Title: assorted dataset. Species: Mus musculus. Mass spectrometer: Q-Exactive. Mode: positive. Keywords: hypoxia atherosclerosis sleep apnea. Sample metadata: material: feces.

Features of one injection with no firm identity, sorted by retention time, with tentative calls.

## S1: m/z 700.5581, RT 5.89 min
57.0704: I = 0.279 C4H9+
59.0497: I = 0.197 C3H7O+
71.0859: I = 0.282 C5H11+
73.0651: I = 0.099 C4H9O+
85.1014: I = 0.174 C6H13+
87.0442: I = 0.102 C4H7O2+
89.0598: I = 1.000 C4H9O2+
117.0914: I = 0.105 C6H13O2+
133.0864: I = 0.523 C6H13O3+
177.1126: I = 0.141 C8H17O4+
Interpretation: Tentatively CCCCCCCCCCCCCCCCOCCOCCOCCOCCOCCOCCOCCOCCOCCOCCO or a related isomer (C36H74O11, [M+NH4]+). Class: Organooxygen compounds. Estimated probability 0.52.
Possible structures for C36H74O11 [M+NH4]+ (probability): CCCCCCCCCCCCCCCCOCCOCCOCCOCCOCCOCCOCCOCCOCCOCCO 0.40; other 0.60

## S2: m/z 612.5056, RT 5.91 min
57.0704: I = 0.272 C4H9+
71.0859: I = 0.292 C5H11+
73.0651: I = 0.072 C4H9O+
83.0857: I = 0.074 C6H11+
85.1014: I = 0.212 C6H13+
89.0598: I = 1.000
97.1013: I = 0.091 C7H13+
117.0914: I = 0.070 C6H13O2+
133.0865: I = 0.477
177.1127: I = 0.121
Interpretation: Tentatively CCCCCCCCCCCCCCCCOCCOCCOCCOCCOCCOCCOCCOCCO or a related isomer (C32H66O9, [M+NH4]+). Class: Organooxygen compounds. Estimated probability 0.68.
Possible structures for C32H66O9 [M+NH4]+ (probability): CCCCCCCCCCCCCCCCOCCOCCOCCOCCOCCOCCOCCOCCO 0.68; other 0.32

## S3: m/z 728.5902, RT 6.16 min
57.0704: I = 0.247 C4H9+
71.0859: I = 0.268 C5H11+
73.0651: I = 0.093 C4H9O+
85.1013: I = 0.200 C6H13+
87.0442: I = 0.090 C4H7O2+
89.0598: I = 1.000
117.0913: I = 0.102 C6H13O2+
133.0864: I = 0.502
177.1126: I = 0.124
184.0740: I = 0.270 C9H12O4+•
Interpretation: Tentatively CCCCCCCCCCCCCCCCCCOCCOCCOCCOCCOCCOCCOCCOCCOCCOCCO or a related isomer (C38H78O11, [M+NH4]+). Estimated probability 0.67.
Possible structures for C38H78O11 [M+NH4]+ (probability): CCCCCCCCCCCCCCCCCCOCCOCCOCCOCCOCCOCCOCCOCCOCCOCCO 0.67; other 0.33

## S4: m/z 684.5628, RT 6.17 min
57.0704: I = 0.284 C4H9+
60.0449: I = 0.097
71.0859: I = 0.309 C5H11+
73.0652: I = 0.081 C4H9O+
85.1014: I = 0.187 C6H13+
89.0599: I = 1.000
97.1013: I = 0.080 C7H13+
117.0914: I = 0.079 C6H13O2+
133.0865: I = 0.522
177.1126: I = 0.146
Interpretation: Tentatively CCCCCCCCCCCCCCCCCCOCCOCCOCCOCCOCCOCCOCCOCCOCCO or a related isomer (C36H74O10, [M+NH4]+). Estimated probability 0.55.
Possible structures for C36H74O10 [M+NH4]+ (probability): CCCCCCCCCCCCCCCCCCOCCOCCOCCOCCOCCOCCOCCOCCOCCO 0.55; other 0.45

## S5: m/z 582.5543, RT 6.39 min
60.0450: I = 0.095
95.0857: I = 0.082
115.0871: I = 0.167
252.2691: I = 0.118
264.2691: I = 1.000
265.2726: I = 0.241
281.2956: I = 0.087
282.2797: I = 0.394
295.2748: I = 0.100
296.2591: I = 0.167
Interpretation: Fragments with one fitting formula: 115.0871 C5H11N2O+, 95.0857 C7H11+, 60.0450 C2H6NO+.

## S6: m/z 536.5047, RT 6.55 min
57.0704: I = 0.056 C4H9+
60.0449: I = 0.358 C2H6NO+
95.0857: I = 0.047 C7H11+
252.2689: I = 0.058 C17H34N+
264.2691: I = 0.214 C18H34N+
280.2640: I = 0.129 C18H34NO+
281.2956: I = 0.279
282.2797: I = 1.000 C18H36NO+
283.2830: I = 0.099
299.3062: I = 0.225
Interpretation: Tentatively the lipid Cer 34:1;O3 (C34H67NO4, [M+H-H2O]+). Estimated probability 0.56.

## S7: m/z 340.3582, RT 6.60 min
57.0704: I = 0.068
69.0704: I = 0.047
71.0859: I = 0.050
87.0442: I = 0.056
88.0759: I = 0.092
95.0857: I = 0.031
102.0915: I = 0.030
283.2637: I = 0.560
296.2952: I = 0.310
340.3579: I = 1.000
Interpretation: Ion formula probably C22H46NO+.

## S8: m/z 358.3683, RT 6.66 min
57.0704: I = 0.021 C4H9+
58.0657: I = 0.085 C3H8N+
70.0656: I = 0.031 C4H8N+
88.0759: I = 0.073 C4H10NO+
91.0544: I = 0.230
106.0866: I = 0.060 C4H12NO2+
193.1598: I = 0.032
268.3004: I = 0.115 C18H38N+ (C4H10O2 lost)
340.3582: I = 0.061 C22H46NO+ (H2O lost)
358.3685: I = 1.000 C22H48NO2+ precursor
Interpretation: The ion is C22H48NO2+. Estimated probability 1.00.

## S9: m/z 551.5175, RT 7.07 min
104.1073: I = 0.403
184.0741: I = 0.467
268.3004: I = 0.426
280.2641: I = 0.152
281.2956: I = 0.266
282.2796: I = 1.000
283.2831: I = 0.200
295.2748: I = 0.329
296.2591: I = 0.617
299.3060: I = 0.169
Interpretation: Fragments with one fitting formula: 104.1073 C5H14NO+. Commonly read as 104.1073 (choline), though other structures fit.

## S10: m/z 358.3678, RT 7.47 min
57.0704: I = 0.025 C4H9+
58.0657: I = 0.073 C3H8N+
70.0655: I = 0.037 C4H8N+
88.0759: I = 0.075 C4H10NO+
91.0544: I = 0.207
106.0865: I = 0.058 C4H12NO2+
268.3003: I = 0.124 C18H38N+ (C4H10O2 lost)
340.3580: I = 0.067 C22H46NO+ (H2O lost)
341.3613: I = 0.022
358.3683: I = 1.000 C22H48NO2+ precursor
Interpretation: The ion is C22H48NO2+. Estimated probability 1.00.

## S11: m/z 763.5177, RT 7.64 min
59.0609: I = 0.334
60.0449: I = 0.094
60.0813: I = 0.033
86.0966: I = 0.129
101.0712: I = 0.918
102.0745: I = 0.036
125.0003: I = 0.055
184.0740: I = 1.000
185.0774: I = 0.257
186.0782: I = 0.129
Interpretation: Fragments with one fitting formula: 101.0712 C4H9N2O+, 86.0966 C5H12N+, 60.0449 C2H6NO+, 59.0609 C2H7N2+.
